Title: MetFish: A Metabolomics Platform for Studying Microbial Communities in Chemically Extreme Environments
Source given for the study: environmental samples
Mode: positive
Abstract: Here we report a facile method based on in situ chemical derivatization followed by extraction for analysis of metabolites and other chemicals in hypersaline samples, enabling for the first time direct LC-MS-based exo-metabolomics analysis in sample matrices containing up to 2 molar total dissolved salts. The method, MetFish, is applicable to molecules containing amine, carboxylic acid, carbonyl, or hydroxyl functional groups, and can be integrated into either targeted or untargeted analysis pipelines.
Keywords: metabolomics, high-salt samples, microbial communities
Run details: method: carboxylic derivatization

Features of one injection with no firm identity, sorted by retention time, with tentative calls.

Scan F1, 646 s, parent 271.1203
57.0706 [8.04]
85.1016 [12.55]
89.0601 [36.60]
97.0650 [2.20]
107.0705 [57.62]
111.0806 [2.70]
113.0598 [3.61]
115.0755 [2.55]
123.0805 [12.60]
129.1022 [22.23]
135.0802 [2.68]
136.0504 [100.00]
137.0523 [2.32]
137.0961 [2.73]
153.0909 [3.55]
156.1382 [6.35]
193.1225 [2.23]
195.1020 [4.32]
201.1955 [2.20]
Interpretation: By mass alone: 107.0705 C4H11O3+, 89.0601 C4H9O2+, 85.1016 C6H13+, 57.0706 C4H9+. Commonly read as 89.0601 (polyethylene glycol unit), though other structures fit.

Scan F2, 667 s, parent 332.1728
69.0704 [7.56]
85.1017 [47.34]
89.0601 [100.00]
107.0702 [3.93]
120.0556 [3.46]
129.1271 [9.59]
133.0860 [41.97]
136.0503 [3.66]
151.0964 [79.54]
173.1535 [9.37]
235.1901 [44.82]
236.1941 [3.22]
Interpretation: Tentatively 2-[2-(2-hexoxyethoxy)ethoxy]ethyl hydrogen sulfate, CCCCCCOCCOCCOCCOS(=O)(=O)O or a related isomer (C12H26O7S, [M+NH4]+). Likely class: Organic sulfuric acids and derivatives.
Chance of each structure for C12H26O7S [M+NH4]+: 2-[2-(2-hexoxyethoxy)ethoxy]ethyl hydrogen sulfate, CCCCCCOCCOCCOCCOS(=O)(=O)O, p=42% | something else, p=58%
Peaks: 69.0704 C5H9+ | 85.1017 C6H13+ | 89.0601 C4H9O2+ | 129.1271 C8H17O+ | 133.0860 C6H13O3+ | 151.0964 C6H15O4+ | 173.1535 C10H21O2+ | 235.1901 C12H27O4+ loss of H3NO3S

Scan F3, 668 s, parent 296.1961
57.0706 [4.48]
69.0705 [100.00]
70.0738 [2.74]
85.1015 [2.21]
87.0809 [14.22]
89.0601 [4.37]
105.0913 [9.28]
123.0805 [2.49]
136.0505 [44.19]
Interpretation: By mass alone: 105.0913 C5H13O2+, 87.0809 C5H11O+, 69.0705 C5H9+.

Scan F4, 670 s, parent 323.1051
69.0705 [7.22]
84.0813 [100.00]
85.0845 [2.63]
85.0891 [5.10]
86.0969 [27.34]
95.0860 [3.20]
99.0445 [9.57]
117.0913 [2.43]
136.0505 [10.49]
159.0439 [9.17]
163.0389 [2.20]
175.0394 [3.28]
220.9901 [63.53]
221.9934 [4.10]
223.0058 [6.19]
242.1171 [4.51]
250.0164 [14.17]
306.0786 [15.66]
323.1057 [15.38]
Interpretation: C15H19N2O4S+; most likely C15H18N2O4S as [M+H]+. No structure assigned.
Peaks: 69.0705 C5H9+ | 84.0813 C5H10N+ | 86.0969 C5H12N+ | 99.0445 C5H7O2+ | 159.0439 C10H7O2+ | 223.0058 C10H7O4S+ | 242.1171 C15H16NO2+ loss of H3NO2S | 250.0164 C11H8NO4S+ loss of C4H11N | 323.1057 C15H19N2O4S+ precursor

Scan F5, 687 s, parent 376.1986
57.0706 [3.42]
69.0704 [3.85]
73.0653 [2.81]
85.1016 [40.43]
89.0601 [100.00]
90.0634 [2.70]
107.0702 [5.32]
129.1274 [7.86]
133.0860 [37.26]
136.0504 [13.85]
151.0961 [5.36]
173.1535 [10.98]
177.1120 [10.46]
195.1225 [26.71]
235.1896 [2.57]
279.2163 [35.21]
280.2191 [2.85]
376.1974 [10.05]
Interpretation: Tentatively CCCCCCOCCOCCOCCOCCOS(=O)(=O)O or a related isomer (C14H30O8S, [M+NH4]+). Likely class: Organic sulfuric acids and derivatives.
Chance of each structure for C14H30O8S [M+NH4]+: CCCCCCOCCOCCOCCOCCOS(=O)(=O)O, p=44% | something else, p=56%
Peaks: 85.1016 C6H13+ | 89.0601 C4H9O2+ | 107.0702 C4H11O3+ | 129.1274 C8H17O+ | 133.0860 C6H13O3+ | 151.0961 C6H15O4+ | 173.1535 C10H21O2+ | 177.1120 C8H17O4+ | 195.1225 C8H19O5+ | 279.2163 C14H31O5+ loss of H3NO3S | 376.1974 C14H34NO8S+ precursor

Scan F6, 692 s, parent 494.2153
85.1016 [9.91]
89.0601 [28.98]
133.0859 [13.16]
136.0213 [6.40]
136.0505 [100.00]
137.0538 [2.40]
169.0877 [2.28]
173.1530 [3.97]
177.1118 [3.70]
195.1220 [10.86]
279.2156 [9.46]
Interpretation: By mass alone: 89.0601 C4H9O2+, 85.1016 C6H13+. Commonly read as 89.0601 (polyethylene glycol unit), though other structures fit.

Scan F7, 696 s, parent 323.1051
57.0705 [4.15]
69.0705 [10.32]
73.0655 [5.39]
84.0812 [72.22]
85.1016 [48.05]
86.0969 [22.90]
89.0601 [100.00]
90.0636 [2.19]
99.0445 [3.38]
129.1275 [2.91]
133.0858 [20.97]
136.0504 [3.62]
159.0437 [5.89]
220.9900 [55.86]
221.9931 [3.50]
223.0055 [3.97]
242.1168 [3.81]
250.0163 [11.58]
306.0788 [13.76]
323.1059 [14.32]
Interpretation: Tentative composition C15H19N2O4S+. A better scan would help confirm this.
Peaks: 57.0705 C4H9+ | 69.0705 C5H9+ | 73.0655 C4H9O+ | 84.0812 C5H10N+ | 85.1016 C6H13+ | 86.0969 C5H12N+ | 159.0437 C10H7O2+ | 250.0163 C11H8NO4S+ loss of C4H11N | 306.0788 C15H16NO4S+ loss of NH3 | 323.1059 C15H19N2O4S+ precursor

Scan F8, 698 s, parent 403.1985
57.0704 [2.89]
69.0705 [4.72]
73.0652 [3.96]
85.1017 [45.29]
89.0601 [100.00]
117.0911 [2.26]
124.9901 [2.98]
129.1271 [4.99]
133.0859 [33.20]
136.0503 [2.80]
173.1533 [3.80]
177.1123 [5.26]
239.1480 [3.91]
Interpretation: Tentatively CCCCCCOCCOCCOCCOCCOCCOS(=O)(=O)O or a related isomer (C16H34O9S, [M+H]+). Likely class: Organic sulfuric acids and derivatives.
Chance of each structure for C16H34O9S [M+H]+: CCCCCCOCCOCCOCCOCCOCCOS(=O)(=O)O, p=41% | something else, p=59%
Peaks: 69.0705 C5H9+ | 85.1017 C6H13+ | 89.0601 C4H9O2+ | 129.1271 C8H17O+ | 133.0859 C6H13O3+ | 177.1123 C8H17O4+

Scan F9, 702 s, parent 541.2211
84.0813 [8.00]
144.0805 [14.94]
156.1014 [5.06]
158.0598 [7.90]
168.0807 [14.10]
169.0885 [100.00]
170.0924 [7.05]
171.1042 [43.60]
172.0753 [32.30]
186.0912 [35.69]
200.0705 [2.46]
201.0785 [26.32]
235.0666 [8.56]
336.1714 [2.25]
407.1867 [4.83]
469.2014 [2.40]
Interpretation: By mass alone: 144.0805 C10H10N+, 84.0813 C5H10N+.

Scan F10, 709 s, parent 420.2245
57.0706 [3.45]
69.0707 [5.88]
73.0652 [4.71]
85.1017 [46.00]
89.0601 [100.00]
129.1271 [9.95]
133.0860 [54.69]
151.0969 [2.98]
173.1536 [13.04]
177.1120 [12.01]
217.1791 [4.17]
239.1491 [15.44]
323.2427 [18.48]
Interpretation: Tentatively CCCCCCOCCOCCOCCOCCOCCOS(=O)(=O)O or a related isomer (C16H34O9S, [M+NH4]+). Likely class: Organic sulfuric acids and derivatives.
Chance of each structure for C16H34O9S [M+NH4]+: CCCCCCOCCOCCOCCOCCOCCOS(=O)(=O)O, p=40% | something else, p=60%
Peaks: 69.0707 C5H9+ | 73.0652 C4H9O+ | 85.1017 C6H13+ | 89.0601 C4H9O2+ | 129.1271 C8H17O+ | 133.0860 C6H13O3+ | 173.1536 C10H21O2+ | 177.1120 C8H17O4+ | 239.1491 C10H23O6+ | 323.2427 C16H35O6+ loss of H3NO3S

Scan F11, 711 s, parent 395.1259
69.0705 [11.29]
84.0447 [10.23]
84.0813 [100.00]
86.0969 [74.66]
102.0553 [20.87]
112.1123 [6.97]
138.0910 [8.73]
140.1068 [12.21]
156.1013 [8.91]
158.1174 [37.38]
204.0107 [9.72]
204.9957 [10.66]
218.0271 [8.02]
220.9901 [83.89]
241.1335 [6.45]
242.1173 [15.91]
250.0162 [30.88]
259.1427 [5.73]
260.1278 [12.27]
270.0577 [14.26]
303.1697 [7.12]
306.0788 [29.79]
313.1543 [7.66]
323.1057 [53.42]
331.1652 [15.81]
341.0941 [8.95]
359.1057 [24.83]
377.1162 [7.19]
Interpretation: C18H23N2O6S+; most likely C18H22N2O6S as [M+H]+. No structure assigned. Likely class: Naphthalenes.
Peaks: 69.0705 C5H9+ | 84.0447 C4H6NO+ | 84.0813 C5H10N+ | 86.0969 C5H12N+ | 102.0553 C4H8NO2+ | 112.1123 C7H14N+ | 138.0910 C8H12NO+ | 140.1068 C8H14NO+ | 156.1013 C8H14NO2+ | 158.1174 C8H16NO2+ | 218.0271 C11H8NO2S+ | 241.1335 C15H17N2O+ | 242.1173 C15H16NO2+ | 260.1278 C15H18NO3+ | 270.0577 C15H12NO2S+ | 303.1697 C17H23N2O3+ loss of CO3S | 306.0788 C15H16NO4S+ loss of C3H7NO2 | 313.1543 C18H21N2O3+ loss of H2O3S | 323.1057 C15H19N2O4S+ loss of C3H4O2 | 331.1652 C18H23N2O4+ loss of O2S | 359.1057 C18H19N2O4S+ loss of 2 H2O | 377.1162 C18H21N2O5S+ loss of H2O

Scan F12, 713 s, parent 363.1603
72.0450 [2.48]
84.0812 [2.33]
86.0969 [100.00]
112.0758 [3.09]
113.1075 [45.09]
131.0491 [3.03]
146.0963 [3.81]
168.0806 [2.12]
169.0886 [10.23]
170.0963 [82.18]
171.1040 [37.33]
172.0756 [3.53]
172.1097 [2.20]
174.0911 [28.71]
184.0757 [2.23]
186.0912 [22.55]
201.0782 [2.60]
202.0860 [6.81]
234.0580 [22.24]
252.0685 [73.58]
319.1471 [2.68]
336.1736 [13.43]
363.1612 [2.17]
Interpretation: By mass alone: 170.0963 C12H12N+, 113.1075 C6H13N2+, 86.0969 C5H12N+.

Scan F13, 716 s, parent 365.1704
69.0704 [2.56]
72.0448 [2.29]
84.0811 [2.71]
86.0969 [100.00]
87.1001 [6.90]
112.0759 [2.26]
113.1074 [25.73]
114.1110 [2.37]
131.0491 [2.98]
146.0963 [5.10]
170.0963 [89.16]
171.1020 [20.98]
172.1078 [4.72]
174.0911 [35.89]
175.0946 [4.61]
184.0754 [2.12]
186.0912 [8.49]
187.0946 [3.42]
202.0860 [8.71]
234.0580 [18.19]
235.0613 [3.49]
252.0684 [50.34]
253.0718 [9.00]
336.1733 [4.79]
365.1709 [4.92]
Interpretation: Tentative composition C18H26N3O3S+. The selected precursor is its M+1 isotope peak.

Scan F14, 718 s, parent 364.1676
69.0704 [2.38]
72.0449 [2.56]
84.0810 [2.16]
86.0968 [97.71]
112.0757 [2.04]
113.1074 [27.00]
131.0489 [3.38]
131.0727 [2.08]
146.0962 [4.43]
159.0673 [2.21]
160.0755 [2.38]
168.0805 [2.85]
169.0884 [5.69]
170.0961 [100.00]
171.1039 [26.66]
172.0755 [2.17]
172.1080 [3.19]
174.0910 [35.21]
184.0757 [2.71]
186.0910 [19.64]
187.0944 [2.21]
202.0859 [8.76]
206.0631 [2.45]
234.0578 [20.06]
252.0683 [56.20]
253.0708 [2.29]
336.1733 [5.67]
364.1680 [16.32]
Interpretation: Tentatively CN(C)c1cccc2c(S(=O)(=O)NCCCCCC(N)=O)cccc12 or a related isomer (C18H25N3O3S, [M+H]+). Likely class: Naphthalenes.
Peaks: 86.0968 C5H12N+ | 113.1074 C6H13N2+ | 146.0962 C10H12N+ | 170.0961 C12H12N+ | 171.1039 C12H13N+• | 174.0910 C11H12NO+ | 186.0910 C12H12NO+ | 202.0859 C12H12NO2+ | 234.0578 C12H12NO2S+ | 252.0683 C12H14NO3S+ | 336.1733 C17H26N3O2S+ loss of CO | 364.1680 C18H26N3O3S+ precursor

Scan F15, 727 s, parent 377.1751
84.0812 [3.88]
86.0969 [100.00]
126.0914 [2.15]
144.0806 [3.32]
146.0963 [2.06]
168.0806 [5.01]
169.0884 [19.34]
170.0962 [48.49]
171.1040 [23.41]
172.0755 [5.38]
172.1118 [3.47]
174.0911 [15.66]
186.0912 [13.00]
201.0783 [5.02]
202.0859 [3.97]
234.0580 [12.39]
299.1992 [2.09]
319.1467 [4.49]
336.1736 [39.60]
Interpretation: Tentative composition C17H25N6O2S+. Another ion of the same compound would help confirm this.
Peaks: 86.0969 C5H12N+ | 169.0884 C12H11N+• | 170.0962 C12H12N+ | 171.1040 C12H13N+• | 172.0755 C11H10NO+ | 174.0911 C11H12NO+ | 186.0912 C12H12NO+ | 201.0783 C10H9N4O+ | 234.0580 C12H12NO2S+ | 336.1736 C15H24N6OS+•

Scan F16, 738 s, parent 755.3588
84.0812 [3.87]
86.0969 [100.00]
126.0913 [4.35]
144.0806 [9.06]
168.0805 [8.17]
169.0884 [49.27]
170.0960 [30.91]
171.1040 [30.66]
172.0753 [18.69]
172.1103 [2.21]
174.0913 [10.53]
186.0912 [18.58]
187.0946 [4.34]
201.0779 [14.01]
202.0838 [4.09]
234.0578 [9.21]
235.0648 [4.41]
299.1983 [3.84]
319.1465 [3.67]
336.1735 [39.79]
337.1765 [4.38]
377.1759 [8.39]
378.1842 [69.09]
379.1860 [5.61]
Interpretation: Tentative composition C38H55N6O6S2+.
Peaks: 86.0969 C5H12N+ | 126.0913 C7H12NO+ | 144.0806 C10H10N+ | 169.0884 C12H11N+• | 170.0960 C12H12N+ | 171.1040 C12H13N+• | 172.0753 C11H10NO+ | 174.0913 C11H12NO+ | 186.0912 C12H12NO+

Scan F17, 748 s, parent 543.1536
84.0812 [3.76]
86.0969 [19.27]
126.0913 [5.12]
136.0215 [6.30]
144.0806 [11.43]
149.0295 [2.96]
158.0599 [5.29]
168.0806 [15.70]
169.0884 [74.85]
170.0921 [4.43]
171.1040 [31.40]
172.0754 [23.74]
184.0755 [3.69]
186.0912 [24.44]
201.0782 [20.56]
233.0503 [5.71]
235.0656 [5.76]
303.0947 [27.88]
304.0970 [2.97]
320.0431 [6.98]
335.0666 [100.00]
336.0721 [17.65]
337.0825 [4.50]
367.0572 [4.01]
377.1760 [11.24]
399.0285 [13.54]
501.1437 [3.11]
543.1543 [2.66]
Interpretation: By mass alone: 144.0806 C10H10N+, 86.0969 C5H12N+.

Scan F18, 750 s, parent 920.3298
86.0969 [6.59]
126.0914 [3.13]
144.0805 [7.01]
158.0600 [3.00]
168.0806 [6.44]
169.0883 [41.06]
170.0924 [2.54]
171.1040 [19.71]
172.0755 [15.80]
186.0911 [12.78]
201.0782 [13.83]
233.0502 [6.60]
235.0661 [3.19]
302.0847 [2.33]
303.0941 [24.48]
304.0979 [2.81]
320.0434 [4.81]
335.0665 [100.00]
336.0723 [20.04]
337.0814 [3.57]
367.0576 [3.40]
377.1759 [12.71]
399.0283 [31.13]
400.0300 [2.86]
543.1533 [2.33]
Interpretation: By mass alone: 144.0805 C10H10N+, 86.0969 C5H12N+.

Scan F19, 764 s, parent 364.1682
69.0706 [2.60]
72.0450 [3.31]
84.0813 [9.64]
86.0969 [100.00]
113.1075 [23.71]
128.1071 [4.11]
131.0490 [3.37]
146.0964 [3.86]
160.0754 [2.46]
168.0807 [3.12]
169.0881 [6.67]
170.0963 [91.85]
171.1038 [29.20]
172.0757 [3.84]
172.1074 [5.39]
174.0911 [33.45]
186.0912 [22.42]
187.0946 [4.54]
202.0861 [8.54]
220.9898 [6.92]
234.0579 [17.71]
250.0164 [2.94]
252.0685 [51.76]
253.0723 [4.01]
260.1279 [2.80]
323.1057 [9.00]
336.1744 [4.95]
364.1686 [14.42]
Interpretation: Tentatively CN(C)c1cccc2c(S(=O)(=O)NCCCCCC(N)=O)cccc12 or a related isomer (C18H25N3O3S, [M+H]+). Likely class: Naphthalenes.
Peaks: 84.0813 C5H10N+ | 86.0969 C5H12N+ | 113.1075 C6H13N2+ | 128.1071 C7H14NO+ | 170.0963 C12H12N+ | 171.1038 C12H13N+• | 174.0911 C11H12NO+ | 186.0912 C12H12NO+ | 202.0861 C12H12NO2+ | 234.0579 C12H12NO2S+ | 252.0685 C12H14NO3S+ | 336.1744 C17H26N3O2S+ loss of CO | 364.1686 C18H26N3O3S+ precursor
